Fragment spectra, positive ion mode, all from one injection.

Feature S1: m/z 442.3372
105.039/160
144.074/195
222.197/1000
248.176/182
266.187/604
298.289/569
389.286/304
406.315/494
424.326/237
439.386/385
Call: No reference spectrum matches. No formula scored well. Mass differences fit H2O to 424.326, 2 H2O to 406.315. It comes off at 6.6 min.

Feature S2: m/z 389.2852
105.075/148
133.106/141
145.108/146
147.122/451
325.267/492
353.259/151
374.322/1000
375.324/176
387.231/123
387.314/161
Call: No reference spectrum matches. No formula scored well. Mass differences fit CH2O2 + H2O to 325.267. It comes off at 5.7 min.

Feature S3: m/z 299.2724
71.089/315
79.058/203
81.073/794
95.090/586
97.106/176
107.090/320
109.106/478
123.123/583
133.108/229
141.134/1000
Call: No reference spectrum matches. No formula scored well. It comes off at 7.3 min.

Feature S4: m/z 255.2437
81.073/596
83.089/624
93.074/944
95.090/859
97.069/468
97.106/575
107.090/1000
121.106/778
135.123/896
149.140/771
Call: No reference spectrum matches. No formula scored well. It comes off at 6.4 min.

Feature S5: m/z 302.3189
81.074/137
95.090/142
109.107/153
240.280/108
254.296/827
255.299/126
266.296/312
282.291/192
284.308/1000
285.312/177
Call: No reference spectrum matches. No formula scored well. Mass differences fit H2O to 284.308, 2 H2O to 266.296. It comes off at 6.3 min.

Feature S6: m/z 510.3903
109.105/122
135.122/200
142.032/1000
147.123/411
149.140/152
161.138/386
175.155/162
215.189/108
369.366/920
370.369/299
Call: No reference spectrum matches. No formula scored well. Fragments with one fitting formula: 149.140 C5H17N4O+. It comes off at 7.6 min.

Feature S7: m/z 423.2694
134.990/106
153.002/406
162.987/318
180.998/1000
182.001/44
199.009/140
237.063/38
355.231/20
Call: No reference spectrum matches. Formula candidates: C23H39N2O3S+ 0.16. It comes off at 7.4 min.

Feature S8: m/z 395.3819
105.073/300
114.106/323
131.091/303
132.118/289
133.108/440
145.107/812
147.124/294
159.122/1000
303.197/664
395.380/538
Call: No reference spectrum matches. No formula scored well. Fragments with one fitting formula: 147.124 C5H15N4O+. It comes off at 7.8 min.

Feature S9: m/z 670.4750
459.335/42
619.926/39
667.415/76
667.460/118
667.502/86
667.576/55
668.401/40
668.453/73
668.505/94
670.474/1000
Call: Best ion formula, uncertain: C35H70NNaO7P+. Another ion of the same compound would help confirm this. It comes off at 8.9 min.

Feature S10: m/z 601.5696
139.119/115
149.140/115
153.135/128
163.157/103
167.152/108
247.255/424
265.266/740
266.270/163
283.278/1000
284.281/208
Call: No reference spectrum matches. No formula scored well. Fragments with one fitting formula: 163.157 C6H19N4O+, 149.140 C5H17N4O+. It comes off at 7.1 min.

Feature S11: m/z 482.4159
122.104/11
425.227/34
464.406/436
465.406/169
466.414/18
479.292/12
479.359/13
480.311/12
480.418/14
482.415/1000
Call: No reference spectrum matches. Formula candidates: C31H52N3O+ 0.26. Mass differences fit H2O to 464.406. It comes off at 8.2 min.

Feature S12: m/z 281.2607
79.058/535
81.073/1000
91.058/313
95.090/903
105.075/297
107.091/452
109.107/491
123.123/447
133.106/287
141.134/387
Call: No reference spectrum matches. No formula scored well. It comes off at 7.3 min.

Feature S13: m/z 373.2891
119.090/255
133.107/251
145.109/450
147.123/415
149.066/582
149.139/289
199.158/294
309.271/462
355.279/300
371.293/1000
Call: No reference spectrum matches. No formula scored well. Mass differences fit H2O to 355.279, CH2O2 + H2O to 309.271. Fragments with one fitting formula: 149.139 C5H17N4O+. It comes off at 5.7 min.

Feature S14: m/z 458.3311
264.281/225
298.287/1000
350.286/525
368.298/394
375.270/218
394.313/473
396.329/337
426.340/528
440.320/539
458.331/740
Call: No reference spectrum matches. Formula candidates: C28H44NO4+ 0.56. Assuming C28H44NO4+: fragments: 440.320 C28H42NO3+, 396.329 C27H42NO+, 394.313 C27H40NO+, 375.270 C27H35O+, 368.298 C25H38NO+, 350.286 C25H36N+. Mass differences fit H2O to 440.320, CH2O2 + H2O to 394.313. It comes off at 5.9 min.

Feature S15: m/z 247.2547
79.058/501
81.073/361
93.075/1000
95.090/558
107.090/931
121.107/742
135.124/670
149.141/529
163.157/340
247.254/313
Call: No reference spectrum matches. No formula scored well. It comes off at 7.2 min.

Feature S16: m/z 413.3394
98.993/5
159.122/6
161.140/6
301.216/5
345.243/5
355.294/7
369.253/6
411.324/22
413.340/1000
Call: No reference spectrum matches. Formula candidates: C23H45N2O4+ 0.27. Fragments with one fitting formula: 161.140 C6H17N4O+. It comes off at 7.6 min.

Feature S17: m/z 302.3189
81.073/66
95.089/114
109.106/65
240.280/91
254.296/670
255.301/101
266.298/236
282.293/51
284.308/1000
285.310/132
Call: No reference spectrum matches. No formula scored well. Mass differences fit H2O to 284.308, 2 H2O to 266.298. It comes off at 6.3 min.

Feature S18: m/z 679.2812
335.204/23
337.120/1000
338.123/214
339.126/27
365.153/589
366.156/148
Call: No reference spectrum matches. Formula candidates: C30H47O17+ 0.31. It comes off at 6.6 min.

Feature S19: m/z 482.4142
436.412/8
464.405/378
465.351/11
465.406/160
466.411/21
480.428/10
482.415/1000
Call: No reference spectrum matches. Formula candidates: C31H52N3O+ 0.23. Mass differences fit H2O to 464.405. It comes off at 8.1 min.

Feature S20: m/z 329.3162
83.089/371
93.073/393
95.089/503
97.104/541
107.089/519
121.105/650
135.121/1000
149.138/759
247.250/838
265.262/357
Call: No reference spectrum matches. No formula scored well. It comes off at 8.4 min.

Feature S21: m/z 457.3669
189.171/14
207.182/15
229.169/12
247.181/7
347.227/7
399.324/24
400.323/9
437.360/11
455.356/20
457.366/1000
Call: Ion formula C30H49O3+; adduct and structure open. This scan alone may not settle the call. It comes off at 7.6 min.

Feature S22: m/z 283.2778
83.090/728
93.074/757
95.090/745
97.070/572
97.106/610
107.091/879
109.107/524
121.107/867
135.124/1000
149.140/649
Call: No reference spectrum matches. No formula scored well. It comes off at 7.1 min.

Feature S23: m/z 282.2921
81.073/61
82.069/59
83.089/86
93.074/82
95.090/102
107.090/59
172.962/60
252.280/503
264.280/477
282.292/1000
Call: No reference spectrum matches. No formula scored well. Mass differences fit H2O to 264.280, CH2O to 252.280. It comes off at 6.1 min.

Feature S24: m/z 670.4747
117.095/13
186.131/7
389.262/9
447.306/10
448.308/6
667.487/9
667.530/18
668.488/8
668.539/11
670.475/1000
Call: Best ion formula, uncertain: C35H70NNaO7P+. Another ion of the same compound would help confirm this. It comes off at 8.8 min.

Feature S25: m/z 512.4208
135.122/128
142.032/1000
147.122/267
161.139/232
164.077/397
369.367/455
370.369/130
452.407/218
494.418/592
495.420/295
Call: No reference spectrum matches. No formula scored well. It comes off at 7.9 min.

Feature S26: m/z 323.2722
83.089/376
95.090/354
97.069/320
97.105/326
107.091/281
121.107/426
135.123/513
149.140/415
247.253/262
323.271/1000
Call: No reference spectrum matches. No formula scored well. It comes off at 7.1 min.

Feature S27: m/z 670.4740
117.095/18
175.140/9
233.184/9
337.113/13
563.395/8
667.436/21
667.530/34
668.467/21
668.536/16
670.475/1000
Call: Best ion formula, uncertain: C35H70NNaO7P+. Another ion of the same compound would help confirm this. It comes off at 8.7 min.

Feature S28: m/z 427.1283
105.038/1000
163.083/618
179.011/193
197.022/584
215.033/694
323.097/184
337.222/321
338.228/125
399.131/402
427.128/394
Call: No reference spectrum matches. Formula candidates: C17H23N4O7S+ 0.11. Mass differences fit CO to 399.131. It comes off at 6.7 min.

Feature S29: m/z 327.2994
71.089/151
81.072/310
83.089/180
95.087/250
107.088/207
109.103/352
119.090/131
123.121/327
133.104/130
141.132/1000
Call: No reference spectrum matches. No formula scored well. Fragments with one fitting formula: 95.087 C7H11+, 81.072 C6H9+. It comes off at 8.6 min.

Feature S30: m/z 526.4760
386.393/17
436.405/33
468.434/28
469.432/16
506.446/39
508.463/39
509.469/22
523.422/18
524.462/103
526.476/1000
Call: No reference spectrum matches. Formula candidates: C34H60N3O+ 0.27. Mass differences fit H2O to 508.463. It comes off at 8.8 min.

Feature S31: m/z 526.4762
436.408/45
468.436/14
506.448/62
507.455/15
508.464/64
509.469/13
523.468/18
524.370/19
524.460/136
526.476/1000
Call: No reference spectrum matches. Formula candidates: C34H60N3O+ 0.53. Top candidate: [M+H]+ of C34H59N3O. Assuming C34H60N3O+: fragments: 508.464 C34H58N3+, 468.436 C31H54N3+. Mass differences fit H2O to 508.464. It comes off at 8.8 min.

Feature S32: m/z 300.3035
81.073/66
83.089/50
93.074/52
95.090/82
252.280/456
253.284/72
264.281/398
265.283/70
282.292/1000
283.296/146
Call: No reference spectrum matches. No formula scored well. Mass differences fit H2O to 282.292, 2 H2O to 264.281. It comes off at 6.1 min.

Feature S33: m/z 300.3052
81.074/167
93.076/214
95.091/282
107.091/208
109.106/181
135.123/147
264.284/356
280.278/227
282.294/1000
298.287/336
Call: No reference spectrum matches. No formula scored well. Mass differences fit H2O to 282.294, 2 H2O to 264.284. It comes off at 6.0 min.

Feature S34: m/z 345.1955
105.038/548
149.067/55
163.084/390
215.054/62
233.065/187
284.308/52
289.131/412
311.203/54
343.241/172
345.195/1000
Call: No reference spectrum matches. No formula scored well. Mass differences fit C4H8 to 289.131. It comes off at 6.4 min.

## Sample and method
Organism: Homo sapiens
Mass spectrometer: impact
Extract: methanol-water (1:1)
Method: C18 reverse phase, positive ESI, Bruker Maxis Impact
Material: feces
Clinical group: type 1 diabetes
Study: SEED Grants - - Fecal
